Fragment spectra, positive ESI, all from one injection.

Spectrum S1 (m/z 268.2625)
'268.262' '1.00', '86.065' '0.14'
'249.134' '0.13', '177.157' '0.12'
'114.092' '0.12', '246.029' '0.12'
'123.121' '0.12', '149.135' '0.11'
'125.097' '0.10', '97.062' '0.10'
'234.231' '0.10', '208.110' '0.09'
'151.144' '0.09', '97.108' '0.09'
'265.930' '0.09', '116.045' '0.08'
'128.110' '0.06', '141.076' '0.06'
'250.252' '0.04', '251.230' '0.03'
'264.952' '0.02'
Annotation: Ion formula probably C17H34NO+. This scan alone may not settle the call. Retention time: 416 s.

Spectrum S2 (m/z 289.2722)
'107.070' '1.00' (C4H11O3+ loss of C13H26), '89.058' '0.35'
'85.103' '0.28' (C6H13+), '113.137' '0.20'
'183.214' '0.17', '127.151' '0.14'
'234.201' '0.10', '191.179' '0.09' (C14H23+ loss of C3H14O3)
'269.126' '0.08', '239.121' '0.07'
'99.120' '0.06', '86.103' '0.06'
'115.147' '0.06' (C8H19+ loss of C9H18O3), '182.198' '0.06'
'89.037' '0.06', '192.085' '0.06'
'141.163' '0.05' (C10H21+ loss of C7H16O3), '277.086' '0.05'
'218.116' '0.05', '184.186' '0.04'
'287.230' '0.04'
Annotation: C17H37O3+; most likely C17H36O3 as [M+H]+. No structure assigned. This scan alone may not settle the call. Retention time: 411 s.
Possible structures for C17H36O3 [M+H]+ (probability): 2-(2-tridecoxyethoxy)ethanol, CCCCCCCCCCCCCOCCOCCO: 0.10; not listed: 0.90

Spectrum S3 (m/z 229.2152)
'229.215' '1.00' (C14H29O2+ (precursor)), '89.061' '0.10'
'103.077' '0.09' (C5H11O2+ loss of C9H18), '85.102' '0.03' (C6H13+ loss of C8H16O2)
'117.090' '0.02' (C6H13O2+ loss of C8H16), '97.068' '0.02'
'191.170' '0.02', '139.109' '0.02'
'95.087' '0.02', '109.100' '0.02' (C8H13+ loss of C6H16O2)
'125.094' '0.02', '111.120' '0.01'
'131.107' '0.01' (C7H15O2+ loss of C7H14), '173.141' '0.01'
'101.057' '0.01', '154.128' '0.01'
'81.073' '0.01', '97.102' '0.01' (C7H13+ loss of C7H16O2)
'111.083' '0.01', '135.116' '0.01'
'93.073' '0.01', '121.091' '0.01'
'182.017' '0.01', '159.136' '0.01'
'163.139' '0.01', '187.167' '0.01'
'103.036' '0.01', '160.047' '0.01'
Annotation: C14H29O2+; most likely C14H28O2 as [M+H]+. No structure assigned. Likely class: Fatty Acyls. This scan alone may not settle the call. Retention time: 420 s.

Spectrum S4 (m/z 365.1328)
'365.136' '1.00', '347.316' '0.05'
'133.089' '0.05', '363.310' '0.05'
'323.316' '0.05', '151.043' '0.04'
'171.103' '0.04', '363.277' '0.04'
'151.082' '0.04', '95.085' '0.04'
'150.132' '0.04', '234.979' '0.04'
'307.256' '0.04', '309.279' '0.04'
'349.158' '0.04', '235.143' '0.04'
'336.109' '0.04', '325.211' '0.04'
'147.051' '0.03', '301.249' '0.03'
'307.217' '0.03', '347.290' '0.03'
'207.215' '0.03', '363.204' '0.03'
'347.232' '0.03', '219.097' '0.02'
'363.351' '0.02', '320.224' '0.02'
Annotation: Ion formula probably C20H22NaO5+. Another ion of the same compound would help confirm this. Retention time: 413 s.

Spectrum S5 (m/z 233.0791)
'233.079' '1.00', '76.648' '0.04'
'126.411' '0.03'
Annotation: Ion formula probably C11H14NaO4+. This scan alone may not settle the call. Retention time: 427 s.

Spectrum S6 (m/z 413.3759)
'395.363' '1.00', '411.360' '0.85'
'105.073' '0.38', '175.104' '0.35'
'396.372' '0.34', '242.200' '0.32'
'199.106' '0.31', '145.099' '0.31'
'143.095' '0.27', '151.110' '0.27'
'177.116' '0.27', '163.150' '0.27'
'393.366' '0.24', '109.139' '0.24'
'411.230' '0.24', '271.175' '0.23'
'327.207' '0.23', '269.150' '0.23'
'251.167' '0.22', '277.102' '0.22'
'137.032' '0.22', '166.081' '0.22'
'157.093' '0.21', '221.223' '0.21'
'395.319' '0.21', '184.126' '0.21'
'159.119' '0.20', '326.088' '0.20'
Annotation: The ion is C29H49O+. This scan alone may not settle the call. Retention time: 410 s.

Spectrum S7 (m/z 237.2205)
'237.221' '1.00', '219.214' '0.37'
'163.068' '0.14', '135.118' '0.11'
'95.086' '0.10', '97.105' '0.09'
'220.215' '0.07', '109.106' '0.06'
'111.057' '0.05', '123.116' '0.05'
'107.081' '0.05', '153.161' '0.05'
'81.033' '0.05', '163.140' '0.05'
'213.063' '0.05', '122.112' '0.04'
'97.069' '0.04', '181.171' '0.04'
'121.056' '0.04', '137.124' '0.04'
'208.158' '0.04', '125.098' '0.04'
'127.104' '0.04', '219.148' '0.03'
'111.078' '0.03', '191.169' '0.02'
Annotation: Ion formula probably C16H29O+. Retention time: 430 s.

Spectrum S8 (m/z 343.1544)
'163.077' '1.00' (C10H11O2+ loss of C10H12O3), '283.257' '0.36'
'105.033' '0.33' (C7H5O+ benzoyl), '341.268' '0.24'
'164.081' '0.21', '154.163' '0.16'
'199.163' '0.12', '326.176' '0.09'
'191.181' '0.09', '327.177' '0.09'
'284.338' '0.08', '341.055' '0.08'
'341.236' '0.08', '250.153' '0.08'
'325.216' '0.08', '284.277' '0.08'
'163.143' '0.07', '221.092' '0.04'
Annotation: [M+H]+ of C20H22O5, probably Di(propylene glycol) dibenzoate, CC(COCC(C)OC(=O)c1ccccc1)OC(=O)c1ccccc1. Retention time: 423 s.
Possible structures for C20H22O5 [M+H]+ (probability): Di(propylene glycol) dibenzoate, CC(COCC(C)OC(=O)c1ccccc1)OC(=O)c1ccccc1: 0.81; not listed: 0.19

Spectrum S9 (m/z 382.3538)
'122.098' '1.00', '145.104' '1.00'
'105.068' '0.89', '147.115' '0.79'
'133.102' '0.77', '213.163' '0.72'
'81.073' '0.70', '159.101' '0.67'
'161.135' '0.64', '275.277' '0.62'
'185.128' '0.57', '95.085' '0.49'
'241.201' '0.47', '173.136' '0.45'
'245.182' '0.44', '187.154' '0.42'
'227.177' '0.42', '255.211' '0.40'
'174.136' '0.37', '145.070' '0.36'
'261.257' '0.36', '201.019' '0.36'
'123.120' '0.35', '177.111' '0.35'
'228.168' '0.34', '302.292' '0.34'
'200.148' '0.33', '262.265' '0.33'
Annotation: Ion formula probably C28H45+. What was isolated is the M+1 isotope of that ion. Retention time: 412 s.

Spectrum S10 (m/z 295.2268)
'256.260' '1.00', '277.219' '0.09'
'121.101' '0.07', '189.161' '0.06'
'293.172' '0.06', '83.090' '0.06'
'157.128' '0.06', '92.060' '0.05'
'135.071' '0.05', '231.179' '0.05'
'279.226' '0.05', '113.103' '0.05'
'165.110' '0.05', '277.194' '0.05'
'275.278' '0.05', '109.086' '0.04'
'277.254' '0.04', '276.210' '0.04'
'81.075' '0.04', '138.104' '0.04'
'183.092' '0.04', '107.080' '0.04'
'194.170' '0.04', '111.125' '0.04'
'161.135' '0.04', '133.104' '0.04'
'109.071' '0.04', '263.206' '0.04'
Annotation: Ion formula probably C18H31O3+. Much of the strong signal is not assigned to this ion. Retention time: 425 s.

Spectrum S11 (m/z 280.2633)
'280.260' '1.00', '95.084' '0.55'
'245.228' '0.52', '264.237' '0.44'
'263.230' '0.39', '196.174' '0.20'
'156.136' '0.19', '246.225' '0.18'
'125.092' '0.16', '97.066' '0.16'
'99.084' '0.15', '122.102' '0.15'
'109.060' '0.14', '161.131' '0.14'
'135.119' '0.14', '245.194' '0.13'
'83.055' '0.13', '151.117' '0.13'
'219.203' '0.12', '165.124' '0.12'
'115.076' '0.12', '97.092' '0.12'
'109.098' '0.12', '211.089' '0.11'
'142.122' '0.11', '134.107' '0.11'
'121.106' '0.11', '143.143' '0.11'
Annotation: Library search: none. No formula scored well. Neutral losses: H2O + NH3 to 245.228. Retention time: 409 s.

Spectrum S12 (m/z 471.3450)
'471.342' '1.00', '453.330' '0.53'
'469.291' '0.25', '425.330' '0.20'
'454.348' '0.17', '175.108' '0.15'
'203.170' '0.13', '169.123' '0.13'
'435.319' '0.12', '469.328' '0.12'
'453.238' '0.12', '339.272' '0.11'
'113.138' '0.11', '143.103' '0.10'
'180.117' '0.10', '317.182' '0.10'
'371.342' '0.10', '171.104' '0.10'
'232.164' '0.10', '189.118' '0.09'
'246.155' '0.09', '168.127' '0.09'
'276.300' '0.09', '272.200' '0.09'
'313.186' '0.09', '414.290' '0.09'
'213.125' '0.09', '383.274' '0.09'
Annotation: Ion formula probably C30H47O4+. This scan alone may not settle the call. Retention time: 429 s.

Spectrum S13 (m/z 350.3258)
'333.298' '1.00' (C19H41O4+ loss of NH3), '151.097' '0.90' (C6H15O4+ loss of C13H29N)
'334.317' '0.20', '348.255' '0.17'
'334.299' '0.16', '133.083' '0.15'
'184.179' '0.13', '151.066' '0.11'
'89.060' '0.11', '107.071' '0.10' (C4H11O3+)
'212.202' '0.09', '86.096' '0.09'
'88.112' '0.09', '172.077' '0.09'
'152.097' '0.08', '109.097' '0.08'
'86.067' '0.08', '152.076' '0.08'
'219.020' '0.07', '317.158' '0.07'
'289.287' '0.06', '127.159' '0.06'
'237.145' '0.06', '286.229' '0.06'
'290.282' '0.06', '308.273' '0.06'
'303.242' '0.06', '254.253' '0.05'
Annotation: Ion formula probably C19H44NO4+. Retention time: 417 s.
Possible structures for C19H40O4 [M+NH4]+ (probability): 2-[2-(2-tridecoxyethoxy)ethoxy]ethanol, CCCCCCCCCCCCCOCCOCCOCCO: 0.47; not listed: 0.53

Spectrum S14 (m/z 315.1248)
'149.060' '1.00' (C9H9O2+ loss of C9H10O3), '149.026' '0.13'
'256.272' '0.09', '257.139' '0.06'
'149.113' '0.06', '128.139' '0.05'
'279.233' '0.05', '313.265' '0.05'
'124.116' '0.05', '151.064' '0.05'
'297.248' '0.04', '179.109' '0.04'
'190.078' '0.04', '82.981' '0.04'
Annotation: Tentatively Diethylene glycol dibenzoate, O=C(OCCOCCOC(=O)c1ccccc1)c1ccccc1 (C18H18O5, [M+H]+). This scan alone may not settle the call. Retention time: 428 s.
Possible structures for C18H18O5 [M+H]+ (probability): Diethylene glycol dibenzoate, O=C(OCCOCCOC(=O)c1ccccc1)c1ccccc1: 0.61; not listed: 0.39

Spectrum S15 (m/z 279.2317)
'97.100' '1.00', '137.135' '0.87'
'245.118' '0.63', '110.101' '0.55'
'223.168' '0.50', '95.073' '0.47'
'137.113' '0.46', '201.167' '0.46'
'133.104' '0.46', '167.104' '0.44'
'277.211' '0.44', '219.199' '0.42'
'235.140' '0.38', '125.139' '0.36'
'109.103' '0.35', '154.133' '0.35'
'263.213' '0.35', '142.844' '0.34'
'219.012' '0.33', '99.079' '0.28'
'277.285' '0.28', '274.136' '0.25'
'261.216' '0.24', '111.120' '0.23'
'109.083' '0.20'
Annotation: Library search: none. No formula scored well. Neutral losses: C4H8 to 223.168. Low-mass fragments fit 97.100 C7H13+. Retention time: 419 s.

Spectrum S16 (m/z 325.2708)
'307.261' '1.00' (C20H35O2+ loss of H2O), '325.274' '0.61' (C20H37O3+ (precursor))
'308.268' '0.29', '237.185' '0.28' (C15H25O2+ loss of C5H12O)
'307.229' '0.28', '177.163' '0.15' (C13H21+ loss of C7H16O3)
'255.278' '0.15', '111.120' '0.13'
'193.198' '0.13', '128.117' '0.12'
'95.087' '0.12' (C7H11+), '127.108' '0.12'
'124.116' '0.11', '201.160' '0.11'
'147.110' '0.11', '288.273' '0.10'
'291.280' '0.10', '178.060' '0.10'
'195.144' '0.09', '308.302' '0.09'
'109.107' '0.09', '165.140' '0.09'
'309.182' '0.09', '309.273' '0.09'
'225.175' '0.09', '114.132' '0.08'
'280.239' '0.08', '308.211' '0.08'
Annotation: C20H37O3+; most likely C20H36O3 as [M+H]+. No structure assigned. This scan alone may not settle the call. Retention time: 416 s.
Possible structures for C20H36O3 [M+H]+ (probability): CC(CCC1C(C)(O)CCC2C(C)(C)CCCC21C)CC(=O)O: 0.31; not listed: 0.69

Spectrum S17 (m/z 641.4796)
'641.485' '1.00' (C33H69O11+ (precursor)), '177.111' '0.53' (C8H17O4+)
'133.085' '0.37' (C6H13O3+), '459.276' '0.35' (C20H43O11+ loss of C13H26)
'315.283' '0.27', '183.211' '0.20' (C13H27+)
'283.167' '0.20' (C19H23O2+), '89.061' '0.18' (C4H9O2+)
'221.133' '0.16' (C17H17+), '117.089' '0.13'
'177.083' '0.11', '271.255' '0.11'
'327.191' '0.11', '316.287' '0.10'
'265.168' '0.10' (C12H25O6+), '553.434' '0.09' (C29H61O9+ loss of C4H8O2)
'371.217' '0.09', '178.118' '0.08'
'460.275' '0.08', '127.121' '0.08'
'340.229' '0.08', '277.208' '0.08'
'127.149' '0.07' (C9H19+), '113.134' '0.07' (C8H17+)
'222.131' '0.06', '272.271' '0.06'
'161.116' '0.06' (C8H17O3+), '310.196' '0.06'
Annotation: C33H69O11+; most likely C33H68O11 as [M+H]+. No structure assigned. Retention time: 409 s.
Possible structures for C33H68O11 [M+H]+ (probability): C13-Alcohol-10-ethoxylate, CCCCCCCCCCCCCOCCOCCOCCOCCOCCOCCOCCOCCOCCOCCO: 0.16; CC(C)CCCCCCCCCCOCCOCCOCCOCCOCCOCCOCCOCCOCCOCCO: 0.05; not listed: 0.79

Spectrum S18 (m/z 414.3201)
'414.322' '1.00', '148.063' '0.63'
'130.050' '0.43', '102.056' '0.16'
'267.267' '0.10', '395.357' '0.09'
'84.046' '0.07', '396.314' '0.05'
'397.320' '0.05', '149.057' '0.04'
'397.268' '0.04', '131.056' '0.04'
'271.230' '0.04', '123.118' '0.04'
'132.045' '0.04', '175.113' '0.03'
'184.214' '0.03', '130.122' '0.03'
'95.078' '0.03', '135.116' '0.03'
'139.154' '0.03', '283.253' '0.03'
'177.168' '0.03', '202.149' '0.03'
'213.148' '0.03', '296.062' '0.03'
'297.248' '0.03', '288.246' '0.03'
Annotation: Likely Glu-C18:0, CCCCCCCCCCCCCCCCCC(=O)NC(CCC(=O)O)C(=O)O or a close isomer (C23H43NO5, [M+H]+). Retention time: 424 s.

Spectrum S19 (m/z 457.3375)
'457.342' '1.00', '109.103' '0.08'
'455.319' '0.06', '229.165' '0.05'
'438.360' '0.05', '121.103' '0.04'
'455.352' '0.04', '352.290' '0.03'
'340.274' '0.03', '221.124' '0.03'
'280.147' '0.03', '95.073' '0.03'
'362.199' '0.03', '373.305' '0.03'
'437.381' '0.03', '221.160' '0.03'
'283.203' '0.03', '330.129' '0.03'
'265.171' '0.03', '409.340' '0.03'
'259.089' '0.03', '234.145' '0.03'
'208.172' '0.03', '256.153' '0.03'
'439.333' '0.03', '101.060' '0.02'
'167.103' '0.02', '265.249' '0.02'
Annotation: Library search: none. No formula scored well. Low-mass fragments fit 121.103 C9H13+, 109.103 C8H13+. Retention time: 413 s.

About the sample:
Sample origin: Homo sapiens
Mass spectrometer: maXis
Run details: clinical group: deceased; extract: 80% methanol; treatment: decomposition of donor body outdoors; material: skin swab; method: reverse phase C18, positive ESI, maXis II
Dataset: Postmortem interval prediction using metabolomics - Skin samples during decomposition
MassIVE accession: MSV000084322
